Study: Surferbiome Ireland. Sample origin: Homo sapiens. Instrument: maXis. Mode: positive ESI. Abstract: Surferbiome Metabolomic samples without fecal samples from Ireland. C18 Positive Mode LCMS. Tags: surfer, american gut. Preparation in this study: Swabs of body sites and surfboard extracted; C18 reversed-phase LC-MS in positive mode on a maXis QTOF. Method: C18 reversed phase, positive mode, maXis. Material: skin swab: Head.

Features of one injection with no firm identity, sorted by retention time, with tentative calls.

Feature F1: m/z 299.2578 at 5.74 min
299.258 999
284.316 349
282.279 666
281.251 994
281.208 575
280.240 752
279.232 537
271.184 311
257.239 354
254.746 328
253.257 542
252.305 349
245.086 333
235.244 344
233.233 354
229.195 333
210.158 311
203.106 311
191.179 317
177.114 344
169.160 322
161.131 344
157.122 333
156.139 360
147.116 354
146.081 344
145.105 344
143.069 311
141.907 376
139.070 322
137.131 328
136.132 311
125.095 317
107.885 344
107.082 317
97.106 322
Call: Fragment formulas: 229.195 C17H25+, 157.122 C9H17O2+. Tentative composition C18H35O3+. Much of the strong signal is not assigned to this ion.

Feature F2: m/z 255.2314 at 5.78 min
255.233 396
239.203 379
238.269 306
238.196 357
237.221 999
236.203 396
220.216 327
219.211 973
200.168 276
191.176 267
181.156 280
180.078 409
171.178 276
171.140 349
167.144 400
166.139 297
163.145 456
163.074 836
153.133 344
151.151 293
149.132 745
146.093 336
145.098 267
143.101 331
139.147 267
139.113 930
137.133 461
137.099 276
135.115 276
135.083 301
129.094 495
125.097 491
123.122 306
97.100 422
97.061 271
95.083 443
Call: Mass differences fit H2O to 237.221. Main product ions: 237.221 C16H29O+, 219.211 C16H27+, 167.144 C11H19O+, 139.147 C10H19+, 137.133 C10H17+, 125.097 C8H13O+. The ion is C16H31O2+. Much of the strong signal is not assigned to this ion.

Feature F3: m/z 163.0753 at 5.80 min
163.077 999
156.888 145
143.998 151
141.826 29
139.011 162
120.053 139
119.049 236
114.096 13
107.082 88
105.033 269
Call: Peaks explained: 119.049 C8H7O+, 105.033 C7H5O+. Ion C10H11O2+, likely [M+H]+ of C10H10O2; structure open.

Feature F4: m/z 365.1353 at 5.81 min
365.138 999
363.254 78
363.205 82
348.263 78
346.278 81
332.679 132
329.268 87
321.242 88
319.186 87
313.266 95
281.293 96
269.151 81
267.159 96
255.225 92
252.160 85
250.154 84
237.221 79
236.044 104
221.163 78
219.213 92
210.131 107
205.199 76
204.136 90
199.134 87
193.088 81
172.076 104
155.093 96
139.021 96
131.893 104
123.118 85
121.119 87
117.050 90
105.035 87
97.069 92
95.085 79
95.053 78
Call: Tentative composition C20H22NaO5+. Another ion of the same compound would help confirm this.

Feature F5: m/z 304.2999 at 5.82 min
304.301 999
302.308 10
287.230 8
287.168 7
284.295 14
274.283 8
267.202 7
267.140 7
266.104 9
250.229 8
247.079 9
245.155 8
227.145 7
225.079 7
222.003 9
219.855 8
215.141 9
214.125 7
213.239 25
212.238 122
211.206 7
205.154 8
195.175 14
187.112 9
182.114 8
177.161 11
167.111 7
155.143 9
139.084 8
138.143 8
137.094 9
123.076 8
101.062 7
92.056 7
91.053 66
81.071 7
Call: Fragments: 212.238 C14H30N+, 91.053 C7H7+. Tentatively Benzododecinium, CCCCCCCCCCCC[N+](C)(C)Cc1ccccc1 or a related isomer (C21H38N, [M]+). Class: Benzene and substituted derivatives.
Ranked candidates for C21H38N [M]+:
Benzododecinium, CCCCCCCCCCCC[N+](C)(C)Cc1ccccc1 0.62
benzyl-butyl-methyl-nonylazanium, CCCCCCCCC[N+](C)(CCCC)Cc1ccccc1 0.03
something else 0.35

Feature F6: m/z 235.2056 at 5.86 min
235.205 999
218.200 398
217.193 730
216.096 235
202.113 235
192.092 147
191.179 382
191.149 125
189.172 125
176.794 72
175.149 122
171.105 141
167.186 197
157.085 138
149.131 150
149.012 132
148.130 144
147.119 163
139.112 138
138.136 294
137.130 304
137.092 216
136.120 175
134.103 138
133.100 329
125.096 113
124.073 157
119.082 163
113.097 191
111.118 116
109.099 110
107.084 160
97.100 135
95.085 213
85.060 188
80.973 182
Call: Fragment formulas: 191.179 C14H23+, 139.112 C9H15O+, 113.097 C7H13O+, 95.085 C7H11+. The ion is C16H27O+. Much of the strong signal is not assigned to this ion.

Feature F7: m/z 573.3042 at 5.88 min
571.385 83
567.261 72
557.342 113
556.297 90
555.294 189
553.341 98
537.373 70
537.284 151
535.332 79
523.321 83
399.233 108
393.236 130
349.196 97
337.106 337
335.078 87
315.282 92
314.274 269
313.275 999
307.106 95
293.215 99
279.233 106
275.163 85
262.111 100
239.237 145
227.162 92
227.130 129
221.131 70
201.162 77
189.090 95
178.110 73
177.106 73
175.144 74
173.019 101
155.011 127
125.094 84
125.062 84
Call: Mass differences fit H2O to 555.294, 2 H2O to 537.284. Assigned ions: 555.294 C25H48O11P+, 537.284 C25H46O10P+, 313.275 C19H37O3+, 239.237 C16H31O+. A weak lead: LPI 16:0, C25H49O12P, [M+H]+.

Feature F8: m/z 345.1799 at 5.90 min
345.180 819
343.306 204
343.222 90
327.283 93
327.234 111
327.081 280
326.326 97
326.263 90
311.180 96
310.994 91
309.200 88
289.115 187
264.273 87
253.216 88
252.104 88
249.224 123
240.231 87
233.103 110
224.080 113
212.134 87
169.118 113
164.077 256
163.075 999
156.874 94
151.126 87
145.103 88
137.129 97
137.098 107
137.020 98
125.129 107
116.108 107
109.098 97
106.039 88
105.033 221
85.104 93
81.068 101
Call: Tentative composition C19H25N2O4+. A better scan would help confirm this.

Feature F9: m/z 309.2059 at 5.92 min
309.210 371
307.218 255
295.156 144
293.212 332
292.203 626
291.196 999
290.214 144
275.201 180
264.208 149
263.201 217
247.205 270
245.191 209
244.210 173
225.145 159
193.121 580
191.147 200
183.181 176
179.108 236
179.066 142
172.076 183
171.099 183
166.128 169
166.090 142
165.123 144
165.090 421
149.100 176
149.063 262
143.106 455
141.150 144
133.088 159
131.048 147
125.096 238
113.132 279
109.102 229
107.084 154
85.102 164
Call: Mass differences fit H2O to 291.196, CH2O2 to 263.201. Fragment formulas: 291.196 C18H27O3+, 247.205 C17H27O+, 193.121 C12H17O2+, 165.090 C10H13O2+, 143.106 C8H15O2+, 113.132 C8H17+. Tentative composition C18H29O4+.

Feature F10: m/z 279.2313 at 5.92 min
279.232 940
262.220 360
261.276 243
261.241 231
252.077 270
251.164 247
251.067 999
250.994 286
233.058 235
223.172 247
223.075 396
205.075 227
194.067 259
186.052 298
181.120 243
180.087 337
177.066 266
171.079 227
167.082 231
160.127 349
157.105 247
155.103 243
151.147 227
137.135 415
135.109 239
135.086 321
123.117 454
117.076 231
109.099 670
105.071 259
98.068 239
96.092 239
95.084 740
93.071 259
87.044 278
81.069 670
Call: The ion is C18H31O2+. A better scan would help confirm this. Much of the strong signal is not assigned to this ion.

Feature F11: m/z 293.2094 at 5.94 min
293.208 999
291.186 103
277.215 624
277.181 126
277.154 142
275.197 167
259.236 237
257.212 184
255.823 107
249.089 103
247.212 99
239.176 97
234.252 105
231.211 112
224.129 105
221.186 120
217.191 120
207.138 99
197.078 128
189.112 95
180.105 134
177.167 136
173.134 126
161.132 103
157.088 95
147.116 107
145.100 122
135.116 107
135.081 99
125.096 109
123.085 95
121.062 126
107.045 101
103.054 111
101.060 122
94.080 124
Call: Mass differences fit H2O to 275.197. Tentative composition C16H30NaO3+. Another ion of the same compound would help confirm this.

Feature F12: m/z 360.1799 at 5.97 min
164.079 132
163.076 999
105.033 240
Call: The ion is C20H26NO5+. A better scan would help confirm this.

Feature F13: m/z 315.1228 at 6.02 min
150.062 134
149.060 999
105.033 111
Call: Assigned ions: 149.060 C9H9O2+, 105.033 C7H5O+. [M+H]+ of C18H18O5; probably Diethylene glycol dibenzoate, O=C(OCCOCCOC(=O)c1ccccc1)c1ccccc1 or a near isomer.
Ranked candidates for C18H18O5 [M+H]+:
Diethylene glycol dibenzoate, O=C(OCCOCCOC(=O)c1ccccc1)c1ccccc1 0.43
something else 0.57

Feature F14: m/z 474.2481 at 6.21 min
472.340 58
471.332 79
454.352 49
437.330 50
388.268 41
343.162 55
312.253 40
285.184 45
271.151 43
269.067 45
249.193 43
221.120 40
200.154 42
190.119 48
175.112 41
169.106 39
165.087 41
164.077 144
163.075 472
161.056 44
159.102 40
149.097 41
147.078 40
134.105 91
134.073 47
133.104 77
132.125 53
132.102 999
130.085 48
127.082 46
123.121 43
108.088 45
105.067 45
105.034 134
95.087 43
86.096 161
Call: Tentative composition C26H36NO7+. A better scan would help confirm this.

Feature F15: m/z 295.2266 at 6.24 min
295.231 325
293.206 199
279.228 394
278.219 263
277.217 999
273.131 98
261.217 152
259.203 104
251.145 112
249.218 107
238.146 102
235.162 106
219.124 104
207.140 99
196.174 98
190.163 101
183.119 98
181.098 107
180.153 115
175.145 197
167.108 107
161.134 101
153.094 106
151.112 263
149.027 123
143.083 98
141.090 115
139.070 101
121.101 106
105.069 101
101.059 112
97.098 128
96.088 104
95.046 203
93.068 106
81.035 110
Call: Mass differences fit H2O to 277.217. Main product ions: 277.217 C18H29O2+, 151.112 C10H15O+, 141.090 C8H13O2+, 121.101 C9H13+, 105.069 C8H9+, 101.059 C5H9O2+. The ion is C18H31O3+. Much of the strong signal is not assigned to this ion.

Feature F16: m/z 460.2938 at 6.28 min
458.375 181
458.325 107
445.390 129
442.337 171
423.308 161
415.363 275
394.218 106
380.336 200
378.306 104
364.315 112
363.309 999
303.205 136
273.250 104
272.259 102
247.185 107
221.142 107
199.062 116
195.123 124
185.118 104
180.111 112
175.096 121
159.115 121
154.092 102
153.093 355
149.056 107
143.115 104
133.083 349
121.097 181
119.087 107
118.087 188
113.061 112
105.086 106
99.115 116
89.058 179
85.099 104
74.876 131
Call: Mass differences fit SO3 to 380.336. Tentative composition C20H46NO8S+. A better scan would help confirm this. Much of the strong signal is not assigned to this ion.
